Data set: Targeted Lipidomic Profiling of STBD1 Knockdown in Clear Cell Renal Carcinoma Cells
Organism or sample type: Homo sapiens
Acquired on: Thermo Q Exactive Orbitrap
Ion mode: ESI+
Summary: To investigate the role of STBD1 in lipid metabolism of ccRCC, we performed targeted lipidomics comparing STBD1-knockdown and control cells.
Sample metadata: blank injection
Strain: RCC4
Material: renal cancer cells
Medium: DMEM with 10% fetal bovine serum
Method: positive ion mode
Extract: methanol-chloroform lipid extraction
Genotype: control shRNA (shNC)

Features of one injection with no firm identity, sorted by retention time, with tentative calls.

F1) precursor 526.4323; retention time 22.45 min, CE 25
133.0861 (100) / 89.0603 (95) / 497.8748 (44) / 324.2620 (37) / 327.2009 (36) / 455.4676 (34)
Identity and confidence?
Tentative composition C27H60NO8+. A better scan would help confirm this. Confidence 0.70.
Chance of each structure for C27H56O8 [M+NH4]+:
CCCCCCCCCCCCCOCCOCCOCCOCCOCCOCCOCCO, p=0.14
none of these, p=0.86

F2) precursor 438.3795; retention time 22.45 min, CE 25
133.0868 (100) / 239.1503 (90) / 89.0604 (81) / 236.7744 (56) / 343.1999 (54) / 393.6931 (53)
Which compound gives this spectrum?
C23H52NO6+; most likely C23H48O6 as [M+NH4]+. No structure assigned. Confidence 0.88.
Annotated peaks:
239.1503: C10H23O6+ loss of C13H29N
Chance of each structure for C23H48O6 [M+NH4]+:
2-[2-[2-[2-(2-tridecoxyethoxy)ethoxy]ethoxy]ethoxy]ethanol, CCCCCCCCCCCCCOCCOCCOCCOCCOCCO, p=0.15
CCCCCCCCCCCC(C)OCCOCCOCCOCCOCCO (in silico), p=0.05
none of these, p=0.80

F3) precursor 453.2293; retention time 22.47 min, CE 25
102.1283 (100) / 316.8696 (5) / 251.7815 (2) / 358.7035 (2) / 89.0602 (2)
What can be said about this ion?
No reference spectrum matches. No formula scored well. Low-mass fragments fit 102.1283 C6H16N+.

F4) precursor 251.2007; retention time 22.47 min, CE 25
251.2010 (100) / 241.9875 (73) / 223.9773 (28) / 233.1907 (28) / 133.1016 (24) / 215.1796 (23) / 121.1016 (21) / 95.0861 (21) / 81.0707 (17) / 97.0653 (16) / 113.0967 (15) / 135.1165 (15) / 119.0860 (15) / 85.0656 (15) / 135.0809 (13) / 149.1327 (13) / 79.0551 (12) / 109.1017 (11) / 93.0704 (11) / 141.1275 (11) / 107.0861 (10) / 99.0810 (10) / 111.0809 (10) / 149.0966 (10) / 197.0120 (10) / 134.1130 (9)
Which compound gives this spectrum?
The ion is C16H27O2+. Confidence 0.91.
Annotated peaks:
79.0551: C6H7+ loss of C10H20O2
81.0707: C6H9+ loss of C10H18O2
85.0656: C5H9O+ loss of C11H18O
93.0704: C7H9+ loss of C9H18O2
95.0861: C7H11+ loss of C9H16O2
97.0653: C6H9O+ loss of C10H18O
99.0810: C6H11O+ loss of C10H16O
107.0861: C8H11+ loss of C8H16O2
109.1017: C8H13+ loss of C8H14O2
111.0809: C7H11O+ loss of C9H16O
113.0967: C7H13O+ loss of C9H14O
119.0860: C9H11+ loss of C7H16O2
121.1016: C9H13+ loss of C7H14O2
133.1016: C10H13+ loss of C6H14O2
135.0809: C9H11O+ loss of C7H16O
135.1165: C10H15+ loss of C6H12O2
141.1275: C9H17O+ loss of C7H10O
149.0966: C10H13O+ loss of C6H14O
149.1327: C11H17+ loss of C5H10O2
215.1796: C16H23+ loss of 2 H2O
233.1907: C16H25O+ loss of H2O
251.2010: C16H27O2+ precursor

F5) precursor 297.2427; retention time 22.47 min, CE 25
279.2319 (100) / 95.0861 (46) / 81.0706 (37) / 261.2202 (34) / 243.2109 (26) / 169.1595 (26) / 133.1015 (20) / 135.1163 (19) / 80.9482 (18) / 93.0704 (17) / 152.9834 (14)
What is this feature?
The ion is C18H33O3+.

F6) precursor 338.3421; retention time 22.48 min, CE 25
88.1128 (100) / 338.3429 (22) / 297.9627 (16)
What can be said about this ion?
The ion is C22H44NO+. A better scan would help confirm this. Confidence 0.92. The spectrum may be mixed.
Annotated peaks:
88.1128: C5H14N+
338.3429: C22H44NO+ precursor
Chance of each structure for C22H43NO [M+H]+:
N-pentylheptadec-9-enamide, CCCCCCCC=CCCCCCCCC(=O)NCCCCC, p=0.28
none of these, p=0.72

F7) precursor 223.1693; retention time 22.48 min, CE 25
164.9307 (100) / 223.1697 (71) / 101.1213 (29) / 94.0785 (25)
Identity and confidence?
Tentative composition C14H23O2+. A better scan would help confirm this.

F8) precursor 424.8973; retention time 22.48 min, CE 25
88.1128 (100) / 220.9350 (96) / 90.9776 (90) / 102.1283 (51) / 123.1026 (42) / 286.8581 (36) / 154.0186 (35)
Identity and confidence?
Likely inorganic or metal-containing ion. Confidence 0.80. The spectrum may be mixed.

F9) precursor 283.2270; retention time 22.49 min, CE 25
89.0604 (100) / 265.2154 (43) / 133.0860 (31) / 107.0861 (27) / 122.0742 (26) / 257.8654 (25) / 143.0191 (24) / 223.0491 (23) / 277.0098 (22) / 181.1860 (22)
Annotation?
Tentative composition C17H31O3+. Confidence 0.71. The spectrum may be mixed.
Annotated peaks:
107.0861: C8H11+ loss of C9H20O3
122.0742: C8H10O+•
Chance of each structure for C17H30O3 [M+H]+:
Listenolide, CCCCCCCCCCCC=C1C(=O)OC(C)C1O, p=0.14
5-hydroxy-3,4-dimethyl-5-undecylfuran-2-one, CCCCCCCCCCCC1(O)OC(=O)C(C)=C1C, p=0.05
2,5-dihexyl-4-hydroxy-2,3-dihydropyran-6-one, CCCCCCC1=C(O)CC(CCCCCC)OC1=O, p=0.04
4-hydroxy-5-methyl-2-undecyl-2,3-dihydropyran-6-one, CCCCCCCCCCCC1CC(O)=C(C)C(=O)O1, p=0.04
none of these, p=0.73

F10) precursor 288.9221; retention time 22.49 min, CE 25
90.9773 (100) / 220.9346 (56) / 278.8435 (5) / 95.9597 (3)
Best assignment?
Likely inorganic or metal-containing ion. Confidence 0.65.

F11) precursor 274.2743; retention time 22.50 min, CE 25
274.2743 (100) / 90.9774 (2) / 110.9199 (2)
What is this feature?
Tentative composition C16H36NO2+. A better scan would help confirm this.

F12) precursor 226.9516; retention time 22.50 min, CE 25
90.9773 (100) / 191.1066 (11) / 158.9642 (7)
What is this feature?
Likely salt cluster ion: C3HO4F3Na3+. Confidence 0.97.

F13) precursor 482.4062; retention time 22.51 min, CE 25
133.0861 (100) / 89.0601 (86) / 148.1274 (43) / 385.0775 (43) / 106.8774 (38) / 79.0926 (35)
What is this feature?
C25H56NO7+; most likely C25H52O7 as [M+NH4]+. No structure assigned. A better scan would help confirm this. Confidence 0.92.
Chance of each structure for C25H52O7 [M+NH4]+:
CCCCCCCCCCCCCOCCOCCOCCOCCOCCOCCO, p=0.30
CCCCCCCCCCCC(C)OCCOCCOCCOCCOCCOCCO (in silico), p=0.04
CC(C)CCCCCCCCCCOCCOCCOCCOCCOCCOCCO, p=0.03
none of these, p=0.63

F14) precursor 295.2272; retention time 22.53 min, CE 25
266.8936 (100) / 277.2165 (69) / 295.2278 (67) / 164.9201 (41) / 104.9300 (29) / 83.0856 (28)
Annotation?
Tentative composition C18H31O3+. Much of the strong signal is not assigned to this ion. The spectrum may be mixed.

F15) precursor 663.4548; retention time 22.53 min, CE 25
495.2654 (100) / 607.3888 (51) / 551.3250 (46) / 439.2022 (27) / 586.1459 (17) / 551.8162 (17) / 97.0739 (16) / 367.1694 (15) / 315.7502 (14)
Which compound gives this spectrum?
The ion is C42H64O4P+. A better scan would help confirm this.

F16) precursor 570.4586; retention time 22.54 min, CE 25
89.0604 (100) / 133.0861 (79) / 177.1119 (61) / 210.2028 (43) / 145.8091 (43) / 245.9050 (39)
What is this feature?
Tentative composition C29H64NO9+. A better scan would help confirm this.
